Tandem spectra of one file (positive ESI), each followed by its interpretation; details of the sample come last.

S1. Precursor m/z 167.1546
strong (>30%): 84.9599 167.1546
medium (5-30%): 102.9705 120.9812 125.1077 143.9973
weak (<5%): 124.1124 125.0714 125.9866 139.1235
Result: Best ion formula, uncertain: C10H19N2+. The call may need more than this one scan. Much of the strong signal is not assigned to this ion. RT 4.1 min.

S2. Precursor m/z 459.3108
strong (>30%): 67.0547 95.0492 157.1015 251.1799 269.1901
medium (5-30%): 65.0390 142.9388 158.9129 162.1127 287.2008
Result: Likely formula C28H42O5 ([M+H]+, ion C28H43O5+). Class: Steroids and steroid derivatives. (p = 0.83). RT 4.1 min.
Structure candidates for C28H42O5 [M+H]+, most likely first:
- Sominone, CC1=C(CO)C(=O)OC(C(C)C2CCC3C4CC=C5CC(O)CC(O)C5(C)C4CCC23C)C1 (0.45)
- CC1=C(CO)C(=O)OC(C(C)C2CCC3C4C(O)CC5CCCC(=O)C5(C)C4CCC23C)C1 (in silico) (0.03)
- other (0.52)

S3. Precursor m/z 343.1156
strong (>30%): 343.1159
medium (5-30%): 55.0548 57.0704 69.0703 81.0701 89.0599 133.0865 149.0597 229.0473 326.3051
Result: [M+Na]+ of C17H20O6; probably mycophenolic acid, COc1c(C)c2c(c(O)c1CC=C(C)CCC(=O)O)C(=O)OC2 or a near isomer. Class: Isocoumarans. A better scan would help confirm this. (p = 0.77). RT 4.1 min.
Structure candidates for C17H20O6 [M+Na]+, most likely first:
- mycophenolic acid, COc1c(C)c2c(c(O)c1CC=C(C)CCC(=O)O)C(=O)OC2 (0.26)
- COc1c(C)c2c(c(O)c1CCC1(C)CCC(=O)O1)C(=O)OC2 (0.04)
- other (0.70)

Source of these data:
Organism: Homo sapiens
Instrument: Q Exactive
Preparation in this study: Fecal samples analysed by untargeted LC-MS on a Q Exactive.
Material: feces
Clinical group: inflammatory bowel disease
Dataset: IBD Stool Samples Metabolomics
